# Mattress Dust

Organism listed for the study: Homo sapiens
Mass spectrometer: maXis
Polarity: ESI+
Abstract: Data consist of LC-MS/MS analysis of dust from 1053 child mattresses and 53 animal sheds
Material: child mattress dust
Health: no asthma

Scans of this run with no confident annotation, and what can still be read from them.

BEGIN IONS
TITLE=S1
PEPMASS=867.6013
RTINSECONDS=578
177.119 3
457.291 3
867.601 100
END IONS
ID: [M+Na]+ of C43H88O15; a weak lead is CCCCCCCCCCCCCCCOCCOCCOCCOCCOCCOCCOCCOCCOCCOCCOCCOCCOCCOCCO or something close to it. A better scan would help confirm this.
Chance of each structure for C43H88O15 [M+Na]+: CCCCCCCCCCCCCCCOCCOCCOCCOCCOCCOCCOCCOCCOCCOCCOCCOCCOCCOCCO, p=0.52 | other, p=0.48

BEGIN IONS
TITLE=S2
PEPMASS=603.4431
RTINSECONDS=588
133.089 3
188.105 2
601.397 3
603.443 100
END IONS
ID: Ion formula probably C31H64NaO9+. A better scan would help confirm this.

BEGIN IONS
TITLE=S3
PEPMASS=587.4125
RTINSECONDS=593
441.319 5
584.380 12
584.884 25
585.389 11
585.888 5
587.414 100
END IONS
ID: The ion is C30H60NaO9+. Another ion of the same compound would help confirm this.

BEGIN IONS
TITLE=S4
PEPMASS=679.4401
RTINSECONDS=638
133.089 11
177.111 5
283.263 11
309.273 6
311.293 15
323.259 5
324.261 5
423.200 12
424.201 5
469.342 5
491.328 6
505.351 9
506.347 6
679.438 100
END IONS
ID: Ion formula probably C36H64NaO10+.
Peaks: 283.263 = C18H35O2+ | 309.273 = C18H38NaO2+ | 311.293 = C20H39O2+ | 323.259 = C20H35O3+ | 423.200 = C20H32NaO8+ | 469.342 = C23H49O9+ | 679.438 = C36H64NaO10+ precursor

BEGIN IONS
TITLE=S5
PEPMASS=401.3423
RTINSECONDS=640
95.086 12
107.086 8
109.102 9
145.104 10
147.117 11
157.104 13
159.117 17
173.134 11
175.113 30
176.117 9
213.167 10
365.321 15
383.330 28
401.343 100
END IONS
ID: Likely 7-Oxocholesterol, CC(C)CCCC(C)C1CCC2C3C(=O)C=C4CC(O)CCC4(C)C3CCC12C or a close isomer (C27H44O2, [M+H]+).
Chance of each structure for C27H44O2 [M+H]+: 7-Oxocholesterol, CC(C)CCCC(C)C1CCC2C3C(=O)C=C4CC(O)CCC4(C)C3CCC12C, p=0.40 | CC1=C(C=CC2=CCCC3(C)C2CCC3C(C)CCCC(C)C)CC(O)CC1O, p=0.07 | CC(C)CCCC(C)C1CCC2C3CCC45OC4C(=O)CCC5(C)C3CCC12C, p=0.07 | CC(C)CCCC(C)C1CCC2C3C(=O)C=C4CCCC(O)C4(C)C3CCC12C, p=0.06 | other, p=0.40
Peaks: 95.086 = C7H11+ | 107.086 = C8H11+ | 109.102 = C8H13+ | 147.117 = C11H15+ | 159.117 = C12H15+ | 173.134 = C13H17+ | 175.113 = C12H15O+ | 365.321 = C27H41+ (2 H2O lost) | 383.330 = C27H43O+ (H2O lost) | 401.343 = C27H45O2+ precursor

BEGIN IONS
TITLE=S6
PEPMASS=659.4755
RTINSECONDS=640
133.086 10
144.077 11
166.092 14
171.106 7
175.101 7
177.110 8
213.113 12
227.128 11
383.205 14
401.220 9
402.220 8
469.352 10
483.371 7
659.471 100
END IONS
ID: Ion C34H68NaO10+, likely [M+Na]+ of C34H68O10; structure open. A better scan would help confirm this.
Chance of each structure for C34H68O10 [M+Na]+: CCCCCCCCCCCCCCCCCC(=O)OCCOCCOCCOCCOCCOCCOCCOCCO, p=0.35 | CC(C)CCCCCCCCCCCCCCC(=O)OCCOCCOCCOCCOCCOCCOCCOCCO, p=0.08 | other, p=0.57
Peaks: 213.113 = C11H17O4+ | 227.128 = C12H19O4+ | 469.352 = C25H50NaO6+ | 483.371 = C26H52NaO6+ | 659.471 = C34H68NaO10+ precursor

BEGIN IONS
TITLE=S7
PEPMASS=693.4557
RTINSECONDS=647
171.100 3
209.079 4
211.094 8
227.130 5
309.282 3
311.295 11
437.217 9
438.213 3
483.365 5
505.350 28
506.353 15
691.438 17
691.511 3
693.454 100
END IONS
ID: Ion formula probably C37H66NaO10+.
Peaks: 227.130 = C12H19O4+ | 309.282 = C20H37O2+ | 311.295 = C20H39O2+ | 437.217 = C21H34NaO8+ | 693.454 = C37H66NaO10+ precursor

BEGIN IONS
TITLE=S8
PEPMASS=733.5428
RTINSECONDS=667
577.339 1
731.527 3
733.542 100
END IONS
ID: Ion formula probably C38H78NaO11+. A better scan would help confirm this.

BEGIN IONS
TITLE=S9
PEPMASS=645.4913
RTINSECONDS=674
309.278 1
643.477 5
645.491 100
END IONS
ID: Ion formula probably C34H70NaO9+. Another ion of the same compound would help confirm this.

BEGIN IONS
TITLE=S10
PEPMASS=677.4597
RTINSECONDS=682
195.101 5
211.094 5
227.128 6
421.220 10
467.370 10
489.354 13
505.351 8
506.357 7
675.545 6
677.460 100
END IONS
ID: Ion formula probably C37H66NaO9+.
Peaks: 227.128 = C12H19O4+ | 421.220 = C21H34NaO7+ | 677.460 = C37H66NaO9+ precursor

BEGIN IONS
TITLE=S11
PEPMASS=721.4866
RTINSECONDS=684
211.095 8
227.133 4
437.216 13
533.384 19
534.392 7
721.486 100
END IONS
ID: Ion formula probably C39H70NaO10+.
Peaks: 437.216 = C21H34NaO8+ | 721.486 = C39H70NaO10+ precursor

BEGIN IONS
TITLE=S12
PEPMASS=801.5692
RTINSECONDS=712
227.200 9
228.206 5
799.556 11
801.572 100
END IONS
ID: Ion formula probably C42H82NaO12+. Another ion of the same compound would help confirm this.
Peaks: 227.200 = C14H27O2+ | 801.572 = C42H82NaO12+ precursor

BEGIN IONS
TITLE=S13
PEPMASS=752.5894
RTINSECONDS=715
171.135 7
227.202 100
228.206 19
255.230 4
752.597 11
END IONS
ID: [M+NH4]+ of C40H78O11; a weak lead is CCCCCCCCCCCC(=O)OCCOCCOCCOCCOCCOCCOCCOCCOC(=O)CCCCCCCCCCC or something close to it.
Chance of each structure for C40H78O11 [M+NH4]+: CCCCCCCCCCCC(=O)OCCOCCOCCOCCOCCOCCOCCOCCOC(=O)CCCCCCCCCCC, p=0.67 | other, p=0.33
Peaks: 227.202 = C14H27O2+ | 255.230 = C16H31O2+

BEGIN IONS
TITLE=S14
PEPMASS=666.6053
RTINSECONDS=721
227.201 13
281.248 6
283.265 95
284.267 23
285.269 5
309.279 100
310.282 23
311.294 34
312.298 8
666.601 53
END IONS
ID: Ion C41H80NO5+, likely [M]+ of C41H80NO5; structure open.
Chance of each structure for C41H80NO5 [M]+: CCCCCCCCC=CCCCCCCCC(=O)OCC[N+](C)(CCO)CCOC(=O)CCCCCCCCCCCCCCC (in silico), p=0.20 | other, p=0.80
Peaks: 227.201 = C14H27O2+ | 281.248 = C18H33O2+ | 283.265 = C18H35O2+ | 309.279 = C20H37O2+ | 311.294 = C20H39O2+ | 666.601 = C41H80NO5+ precursor

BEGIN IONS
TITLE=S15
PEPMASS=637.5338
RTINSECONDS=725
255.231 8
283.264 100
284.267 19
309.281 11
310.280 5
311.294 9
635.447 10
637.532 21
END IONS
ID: [M+Na]+ of C37H74O6; a weak lead is CCCCCCCCCCCCCCCC(=O)OCCOCCOCCOCCOCCCCCCCCCCCCC or something close to it.
Peaks: 255.231 = C16H31O2+ | 283.264 = C18H35O2+ | 309.281 = C20H37O2+ | 311.294 = C20H39O2+ | 637.532 = C37H74NaO6+ precursor

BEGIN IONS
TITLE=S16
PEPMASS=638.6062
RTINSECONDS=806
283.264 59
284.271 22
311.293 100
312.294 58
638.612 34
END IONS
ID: Ion formula probably C40H80NO4+.
Peaks: 283.264 = C18H35O2+ | 311.293 = C20H39O2+ | 638.612 = C40H80NO4+ precursor

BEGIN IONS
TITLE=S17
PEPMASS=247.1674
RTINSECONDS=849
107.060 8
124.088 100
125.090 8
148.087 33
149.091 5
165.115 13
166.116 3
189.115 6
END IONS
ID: Ion formula probably C12H19N6+.
Peaks: 107.060 = C6H7N2+ | 124.088 = C6H10N3+ | 148.087 = C8H10N3+ (C4H9N3 lost) | 165.115 = C8H13N4+ (C4H6N2 lost) | 189.115 = C10H13N4+ (C2H6N2 lost)
